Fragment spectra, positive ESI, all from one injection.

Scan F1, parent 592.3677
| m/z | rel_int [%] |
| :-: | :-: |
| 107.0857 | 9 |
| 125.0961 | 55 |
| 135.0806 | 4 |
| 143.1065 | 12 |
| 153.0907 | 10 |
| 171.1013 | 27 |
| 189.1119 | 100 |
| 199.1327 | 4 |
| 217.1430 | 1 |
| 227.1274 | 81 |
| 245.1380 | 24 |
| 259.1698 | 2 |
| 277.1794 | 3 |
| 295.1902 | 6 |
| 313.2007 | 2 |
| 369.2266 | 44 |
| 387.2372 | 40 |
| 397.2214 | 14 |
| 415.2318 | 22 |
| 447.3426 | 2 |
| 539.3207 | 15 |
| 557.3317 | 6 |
By mass alone: 125.0961 C8H13O+, 107.0857 C8H11+. RT = 4.7 min

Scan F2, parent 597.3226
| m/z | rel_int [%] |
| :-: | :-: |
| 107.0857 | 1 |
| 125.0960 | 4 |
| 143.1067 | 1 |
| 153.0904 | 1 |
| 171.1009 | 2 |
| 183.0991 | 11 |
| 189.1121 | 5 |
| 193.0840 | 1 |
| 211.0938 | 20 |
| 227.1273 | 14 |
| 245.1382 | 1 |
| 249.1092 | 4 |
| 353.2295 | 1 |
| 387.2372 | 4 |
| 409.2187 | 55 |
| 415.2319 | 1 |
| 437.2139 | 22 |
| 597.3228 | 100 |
By mass alone: 125.0960 C8H13O+. RT = 4.7 min

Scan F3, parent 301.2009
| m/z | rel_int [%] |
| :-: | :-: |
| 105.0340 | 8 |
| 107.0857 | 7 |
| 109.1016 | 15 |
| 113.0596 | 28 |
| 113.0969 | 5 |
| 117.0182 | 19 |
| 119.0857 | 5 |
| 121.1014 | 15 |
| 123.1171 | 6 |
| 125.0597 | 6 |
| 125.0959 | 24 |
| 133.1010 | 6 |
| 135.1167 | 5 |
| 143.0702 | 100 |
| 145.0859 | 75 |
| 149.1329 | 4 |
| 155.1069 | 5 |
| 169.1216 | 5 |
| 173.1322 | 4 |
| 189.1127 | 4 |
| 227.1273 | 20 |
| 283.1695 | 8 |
By mass alone: 145.0859 C7H13O3+, 125.0597 C7H9O2+, 123.1171 C9H15+, 109.1016 C8H13+, 107.0857 C8H11+. RT = 4.7 min

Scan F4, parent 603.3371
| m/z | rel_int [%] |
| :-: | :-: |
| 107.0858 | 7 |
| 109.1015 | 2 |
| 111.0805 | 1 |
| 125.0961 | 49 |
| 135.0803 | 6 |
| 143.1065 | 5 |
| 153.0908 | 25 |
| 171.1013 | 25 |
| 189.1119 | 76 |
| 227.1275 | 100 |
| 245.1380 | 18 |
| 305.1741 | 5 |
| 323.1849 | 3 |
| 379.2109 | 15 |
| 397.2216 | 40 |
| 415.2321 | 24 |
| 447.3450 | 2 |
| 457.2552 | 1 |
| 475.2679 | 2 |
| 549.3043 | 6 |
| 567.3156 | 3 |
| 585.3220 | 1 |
By mass alone: 125.0961 C8H13O+, 107.0858 C8H11+. RT = 4.8 min

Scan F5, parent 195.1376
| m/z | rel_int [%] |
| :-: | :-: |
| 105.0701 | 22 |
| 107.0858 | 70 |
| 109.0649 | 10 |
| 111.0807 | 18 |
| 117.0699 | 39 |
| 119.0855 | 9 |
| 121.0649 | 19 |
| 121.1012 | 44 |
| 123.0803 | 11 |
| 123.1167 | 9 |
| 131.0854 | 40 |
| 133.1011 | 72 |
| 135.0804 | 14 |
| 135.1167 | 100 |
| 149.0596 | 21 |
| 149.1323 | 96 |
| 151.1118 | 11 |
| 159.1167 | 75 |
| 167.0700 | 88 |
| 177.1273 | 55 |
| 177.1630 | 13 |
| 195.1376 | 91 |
By mass alone: 149.1323 C11H17+, 135.1167 C10H15+, 135.0804 C9H11O+, 133.1011 C10H13+, 121.0649 C8H9O+, 111.0807 C7H11O+, 107.0858 C8H11+, 105.0701 C8H9+. RT = 4.8 min

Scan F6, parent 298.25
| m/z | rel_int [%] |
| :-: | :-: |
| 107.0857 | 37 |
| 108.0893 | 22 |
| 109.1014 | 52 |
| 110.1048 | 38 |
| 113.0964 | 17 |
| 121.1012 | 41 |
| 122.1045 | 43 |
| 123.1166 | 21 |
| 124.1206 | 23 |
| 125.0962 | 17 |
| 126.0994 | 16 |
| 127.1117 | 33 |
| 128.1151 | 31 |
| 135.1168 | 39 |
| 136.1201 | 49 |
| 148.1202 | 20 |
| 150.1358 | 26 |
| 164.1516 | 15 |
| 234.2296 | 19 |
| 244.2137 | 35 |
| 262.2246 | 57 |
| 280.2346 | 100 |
By mass alone: 135.1168 C10H15+, 125.0962 C8H13O+, 123.1166 C9H15+, 113.0964 C7H13O+, 109.1014 C8H13+, 107.0857 C8H11+. RT = 4.7 min

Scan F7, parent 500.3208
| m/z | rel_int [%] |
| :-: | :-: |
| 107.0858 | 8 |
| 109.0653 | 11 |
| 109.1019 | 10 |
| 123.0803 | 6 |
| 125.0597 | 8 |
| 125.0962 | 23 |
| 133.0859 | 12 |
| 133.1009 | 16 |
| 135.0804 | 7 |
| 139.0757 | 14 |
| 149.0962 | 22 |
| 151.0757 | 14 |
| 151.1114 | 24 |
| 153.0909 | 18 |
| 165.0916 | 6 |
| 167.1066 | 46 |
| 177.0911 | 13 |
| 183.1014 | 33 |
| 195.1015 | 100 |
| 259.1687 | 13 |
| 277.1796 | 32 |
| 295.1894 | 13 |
By mass alone: 149.0962 C10H13O+, 133.1009 C10H13+, 133.0859 C6H13O3+, 125.0962 C8H13O+, 125.0597 C7H9O2+, 109.1019 C8H13+, 109.0653 C7H9O+, 107.0858 C8H11+. RT = 4.7 min

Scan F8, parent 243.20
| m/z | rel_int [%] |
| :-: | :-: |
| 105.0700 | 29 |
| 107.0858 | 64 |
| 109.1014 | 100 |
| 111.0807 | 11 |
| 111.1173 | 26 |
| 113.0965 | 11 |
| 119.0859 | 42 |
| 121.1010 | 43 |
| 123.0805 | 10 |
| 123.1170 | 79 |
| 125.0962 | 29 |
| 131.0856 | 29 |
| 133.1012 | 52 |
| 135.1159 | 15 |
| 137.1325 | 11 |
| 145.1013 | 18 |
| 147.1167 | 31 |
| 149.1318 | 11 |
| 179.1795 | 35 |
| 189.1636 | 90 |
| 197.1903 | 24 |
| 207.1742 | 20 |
No annotation. RT = 4.7 min

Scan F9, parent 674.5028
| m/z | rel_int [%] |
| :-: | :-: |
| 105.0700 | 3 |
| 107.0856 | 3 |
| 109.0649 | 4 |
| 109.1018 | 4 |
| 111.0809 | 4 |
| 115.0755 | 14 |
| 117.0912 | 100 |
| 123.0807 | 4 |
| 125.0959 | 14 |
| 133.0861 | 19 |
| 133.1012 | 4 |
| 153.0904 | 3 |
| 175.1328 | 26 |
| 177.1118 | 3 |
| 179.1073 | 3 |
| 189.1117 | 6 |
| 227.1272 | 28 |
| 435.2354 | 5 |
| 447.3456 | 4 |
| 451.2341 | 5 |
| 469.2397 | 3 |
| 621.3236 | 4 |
By mass alone: 133.0861 C6H13O3+, 117.0912 C6H13O2+, 115.0755 C6H11O2+. Commonly read as 133.0861 (polyethylene glycol unit), though other structures fit. RT = 4.7 min

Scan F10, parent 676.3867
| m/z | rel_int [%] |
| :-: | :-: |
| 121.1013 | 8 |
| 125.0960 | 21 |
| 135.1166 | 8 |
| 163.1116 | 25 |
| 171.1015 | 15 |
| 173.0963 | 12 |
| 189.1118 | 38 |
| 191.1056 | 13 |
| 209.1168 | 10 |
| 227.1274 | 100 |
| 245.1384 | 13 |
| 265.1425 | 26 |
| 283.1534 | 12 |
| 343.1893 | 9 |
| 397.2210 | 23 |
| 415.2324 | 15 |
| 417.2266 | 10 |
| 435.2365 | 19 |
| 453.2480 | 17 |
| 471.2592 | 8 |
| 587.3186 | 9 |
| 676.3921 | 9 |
By mass alone: 135.1166 C10H15+. RT = 4.7 min

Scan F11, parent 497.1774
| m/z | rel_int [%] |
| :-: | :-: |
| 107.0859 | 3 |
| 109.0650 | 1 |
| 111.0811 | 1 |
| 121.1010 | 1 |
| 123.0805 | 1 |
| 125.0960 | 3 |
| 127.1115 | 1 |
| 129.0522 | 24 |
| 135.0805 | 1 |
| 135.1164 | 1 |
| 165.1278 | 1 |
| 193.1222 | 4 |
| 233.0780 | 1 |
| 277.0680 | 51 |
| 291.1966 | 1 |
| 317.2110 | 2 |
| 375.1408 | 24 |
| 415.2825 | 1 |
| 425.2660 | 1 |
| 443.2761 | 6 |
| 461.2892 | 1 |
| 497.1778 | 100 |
By mass alone: 107.0859 C8H11+. RT = 4.7 min

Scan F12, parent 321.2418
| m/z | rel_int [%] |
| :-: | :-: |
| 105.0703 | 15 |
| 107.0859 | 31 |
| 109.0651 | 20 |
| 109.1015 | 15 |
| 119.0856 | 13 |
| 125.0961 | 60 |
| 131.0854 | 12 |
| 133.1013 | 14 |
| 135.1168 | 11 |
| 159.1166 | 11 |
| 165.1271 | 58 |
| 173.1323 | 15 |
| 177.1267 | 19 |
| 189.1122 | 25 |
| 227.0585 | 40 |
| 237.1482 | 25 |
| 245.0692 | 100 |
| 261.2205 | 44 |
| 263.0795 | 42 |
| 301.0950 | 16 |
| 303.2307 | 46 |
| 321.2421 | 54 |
By mass alone: 173.1323 C13H17+, 133.1013 C10H13+, 125.0961 C8H13O+, 119.0856 C9H11+, 109.1015 C8H13+, 109.0651 C7H9O+, 107.0859 C8H11+, 105.0703 C8H9+. RT = 4.8 min

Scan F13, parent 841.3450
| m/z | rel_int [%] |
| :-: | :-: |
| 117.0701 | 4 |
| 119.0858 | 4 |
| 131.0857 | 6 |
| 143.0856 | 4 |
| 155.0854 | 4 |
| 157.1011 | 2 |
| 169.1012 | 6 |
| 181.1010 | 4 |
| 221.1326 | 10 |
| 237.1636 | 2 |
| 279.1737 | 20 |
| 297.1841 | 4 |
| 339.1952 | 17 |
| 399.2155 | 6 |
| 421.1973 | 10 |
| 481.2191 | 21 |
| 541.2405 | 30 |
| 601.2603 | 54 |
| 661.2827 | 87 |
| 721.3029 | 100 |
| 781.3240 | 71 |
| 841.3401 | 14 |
By mass alone: 169.1012 C13H13+, 131.0857 C10H11+. RT = 4.7 min

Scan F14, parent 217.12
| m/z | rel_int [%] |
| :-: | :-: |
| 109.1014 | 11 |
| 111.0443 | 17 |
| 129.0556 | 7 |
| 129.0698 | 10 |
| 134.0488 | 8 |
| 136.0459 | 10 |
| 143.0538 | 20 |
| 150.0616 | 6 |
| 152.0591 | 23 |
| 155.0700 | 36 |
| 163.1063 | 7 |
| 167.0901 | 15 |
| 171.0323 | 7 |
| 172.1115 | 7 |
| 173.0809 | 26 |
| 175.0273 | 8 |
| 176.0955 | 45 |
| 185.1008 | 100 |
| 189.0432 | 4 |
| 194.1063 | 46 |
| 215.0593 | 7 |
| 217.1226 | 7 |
By mass alone: 172.1115 C12H14N+, 111.0443 C6H7O2+, 109.1014 C8H13+. RT = 4.8 min

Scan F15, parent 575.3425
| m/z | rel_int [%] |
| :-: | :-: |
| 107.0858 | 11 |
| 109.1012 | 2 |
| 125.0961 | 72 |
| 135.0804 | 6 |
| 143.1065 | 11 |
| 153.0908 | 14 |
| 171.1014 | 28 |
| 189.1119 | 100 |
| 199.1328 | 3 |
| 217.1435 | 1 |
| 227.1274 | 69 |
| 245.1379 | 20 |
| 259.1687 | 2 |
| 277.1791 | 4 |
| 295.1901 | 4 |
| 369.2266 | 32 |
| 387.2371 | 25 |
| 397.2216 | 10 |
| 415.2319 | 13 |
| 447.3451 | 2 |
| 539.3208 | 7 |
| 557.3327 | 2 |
By mass alone: 135.0804 C9H11O+, 125.0961 C8H13O+, 107.0858 C8H11+. RT = 4.7 min

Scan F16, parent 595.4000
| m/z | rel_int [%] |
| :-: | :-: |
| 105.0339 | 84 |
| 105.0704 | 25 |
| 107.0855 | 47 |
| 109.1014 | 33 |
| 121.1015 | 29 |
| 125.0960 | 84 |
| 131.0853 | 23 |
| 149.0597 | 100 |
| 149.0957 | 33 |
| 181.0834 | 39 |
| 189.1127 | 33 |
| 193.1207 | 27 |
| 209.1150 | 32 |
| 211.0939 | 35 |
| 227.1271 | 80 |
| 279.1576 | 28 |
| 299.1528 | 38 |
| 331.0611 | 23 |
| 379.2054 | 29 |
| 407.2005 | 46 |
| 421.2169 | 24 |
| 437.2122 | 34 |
By mass alone: 131.0853 C10H11+, 125.0960 C8H13O+, 109.1014 C8H13+, 107.0855 C8H11+, 105.0704 C8H9+. RT = 4.8 min

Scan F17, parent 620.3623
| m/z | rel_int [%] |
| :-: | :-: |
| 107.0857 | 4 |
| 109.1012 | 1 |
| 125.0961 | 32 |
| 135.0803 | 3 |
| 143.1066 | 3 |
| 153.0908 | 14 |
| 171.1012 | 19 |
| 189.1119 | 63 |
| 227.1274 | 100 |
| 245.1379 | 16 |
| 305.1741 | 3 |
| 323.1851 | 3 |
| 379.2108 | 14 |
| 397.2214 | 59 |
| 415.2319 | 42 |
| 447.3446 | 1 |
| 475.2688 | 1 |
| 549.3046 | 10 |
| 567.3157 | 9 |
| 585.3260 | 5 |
By mass alone: 125.0961 C8H13O+. RT = 4.8 min

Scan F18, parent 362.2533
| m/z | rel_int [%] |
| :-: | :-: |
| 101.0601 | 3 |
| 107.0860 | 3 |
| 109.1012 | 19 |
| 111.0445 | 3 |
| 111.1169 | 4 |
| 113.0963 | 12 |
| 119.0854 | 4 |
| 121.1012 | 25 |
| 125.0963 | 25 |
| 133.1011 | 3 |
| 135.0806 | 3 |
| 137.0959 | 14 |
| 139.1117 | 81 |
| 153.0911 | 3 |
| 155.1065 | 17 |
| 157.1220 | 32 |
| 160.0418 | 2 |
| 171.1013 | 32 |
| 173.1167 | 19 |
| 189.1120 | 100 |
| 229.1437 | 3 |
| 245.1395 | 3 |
By mass alone: 139.1117 C9H15O+, 125.0963 C8H13O+, 113.0963 C7H13O+, 109.1012 C8H13+. RT = 4.7 min

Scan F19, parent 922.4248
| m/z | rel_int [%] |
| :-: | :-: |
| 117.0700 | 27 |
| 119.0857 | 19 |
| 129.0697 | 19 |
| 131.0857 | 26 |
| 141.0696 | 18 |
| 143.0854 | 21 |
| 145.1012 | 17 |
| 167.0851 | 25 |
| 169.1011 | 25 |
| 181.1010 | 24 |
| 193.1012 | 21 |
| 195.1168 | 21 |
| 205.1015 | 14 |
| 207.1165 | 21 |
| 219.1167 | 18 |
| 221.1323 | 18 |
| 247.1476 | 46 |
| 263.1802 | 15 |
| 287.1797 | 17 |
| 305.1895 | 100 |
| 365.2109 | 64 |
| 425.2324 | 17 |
By mass alone: 169.1011 C13H13+, 145.1012 C11H13+, 143.0854 C11H11+, 141.0696 C11H9+, 131.0857 C10H11+, 129.0697 C10H9+, 119.0857 C9H11+, 117.0700 C9H9+. RT = 4.8 min

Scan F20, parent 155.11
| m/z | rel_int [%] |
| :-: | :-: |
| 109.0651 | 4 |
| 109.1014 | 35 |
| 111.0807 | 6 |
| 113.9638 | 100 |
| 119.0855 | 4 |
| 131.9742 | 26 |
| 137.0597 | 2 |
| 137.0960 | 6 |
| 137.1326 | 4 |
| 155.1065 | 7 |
No annotation. RT = 4.8 min

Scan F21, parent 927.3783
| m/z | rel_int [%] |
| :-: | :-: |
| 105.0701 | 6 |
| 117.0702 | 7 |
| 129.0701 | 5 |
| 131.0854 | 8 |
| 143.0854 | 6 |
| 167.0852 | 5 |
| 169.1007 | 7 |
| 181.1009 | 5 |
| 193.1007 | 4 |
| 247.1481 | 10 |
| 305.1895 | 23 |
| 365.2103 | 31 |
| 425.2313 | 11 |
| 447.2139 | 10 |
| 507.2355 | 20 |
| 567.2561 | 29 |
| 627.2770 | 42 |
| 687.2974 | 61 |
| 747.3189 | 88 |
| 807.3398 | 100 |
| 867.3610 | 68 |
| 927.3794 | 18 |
By mass alone: 169.1007 C13H13+, 143.0854 C11H11+, 131.0854 C10H11+, 117.0702 C9H9+, 105.0701 C8H9+. RT = 4.8 min

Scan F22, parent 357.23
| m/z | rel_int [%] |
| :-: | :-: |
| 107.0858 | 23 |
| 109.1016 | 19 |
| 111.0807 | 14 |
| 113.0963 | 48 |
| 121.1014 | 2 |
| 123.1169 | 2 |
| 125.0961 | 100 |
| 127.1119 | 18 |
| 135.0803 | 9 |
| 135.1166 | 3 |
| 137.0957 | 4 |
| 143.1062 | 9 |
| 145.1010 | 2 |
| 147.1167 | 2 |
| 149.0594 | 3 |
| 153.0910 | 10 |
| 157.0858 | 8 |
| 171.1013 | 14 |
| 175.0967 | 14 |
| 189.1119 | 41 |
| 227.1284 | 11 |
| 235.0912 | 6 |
By mass alone: 127.1119 C8H15O+, 125.0961 C8H13O+, 113.0963 C7H13O+, 111.0807 C7H11O+, 109.1016 C8H13+, 107.0858 C8H11+. RT = 4.7 min

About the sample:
Listed for the study as a whole: Homo sapiens, Felis catus
Mass spectrometer: qExactive
Sample: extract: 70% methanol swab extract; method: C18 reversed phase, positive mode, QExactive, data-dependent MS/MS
Dataset: Fermentation Festival Samples GNPS
Tags: Fermentation
